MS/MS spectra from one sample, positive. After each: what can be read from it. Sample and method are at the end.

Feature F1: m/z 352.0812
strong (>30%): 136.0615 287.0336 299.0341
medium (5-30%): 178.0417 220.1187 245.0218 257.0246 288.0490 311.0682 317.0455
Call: [M+NH4]+ of C13H16Cl2N2O4; best candidate, uncertain: CC(=O)Nc1ccc(C(O)C(CO)NC(=O)C(Cl)Cl)cc1. Likely class: Benzene and substituted derivatives. This scan alone may not settle the call. (p = 0.59). Observed at 2.0 min.
Peak assignments: 178.0417: C10H9ClN+ | 257.0246: C11H11Cl2N2O+ | 287.0336: C12H13Cl2N2O2+ | 299.0341: C13H13Cl2N2O2+ | 317.0455: C13H15Cl2N2O3+
Possible structures for C13H16Cl2N2O4 [M+NH4]+ (probability): CC(=O)Nc1ccc(C(O)C(CO)NC(=O)C(Cl)Cl)cc1 (0.59) | other (0.41)

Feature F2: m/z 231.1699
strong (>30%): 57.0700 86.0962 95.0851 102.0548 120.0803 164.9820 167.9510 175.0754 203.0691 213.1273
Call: Best ion formula, uncertain: C11H23N2O3+. This scan alone may not settle the call. Observed at 2.1 min.

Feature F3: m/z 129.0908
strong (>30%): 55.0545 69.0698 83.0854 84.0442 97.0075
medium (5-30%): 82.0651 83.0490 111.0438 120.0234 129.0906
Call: Neutral losses: CH2O2 to 83.0854, C2H6O to 83.0490, C2H4O2 to 69.0698. Fragments with one fitting formula: 84.0442 C4H6NO+, 83.0854 C6H11+, 83.0490 C5H7O+, 82.0651 C5H8N+, 69.0698 C5H9+, 55.0545 C4H7+. Possible markers: 84.0442 (glutamate or glutamine fragment). Formula: undetermined. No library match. Observed at 2.1 min.

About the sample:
Organism: Alternaria
Instrument: Q Exactive
Study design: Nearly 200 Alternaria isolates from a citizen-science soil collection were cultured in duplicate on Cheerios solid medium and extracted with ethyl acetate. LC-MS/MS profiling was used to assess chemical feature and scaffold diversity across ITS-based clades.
Time: 3 weeks
Method: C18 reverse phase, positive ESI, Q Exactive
Material: fungal culture extract
Extract: ethyl acetate
Study: Chemical and Genetic Fungal Diversity
Repository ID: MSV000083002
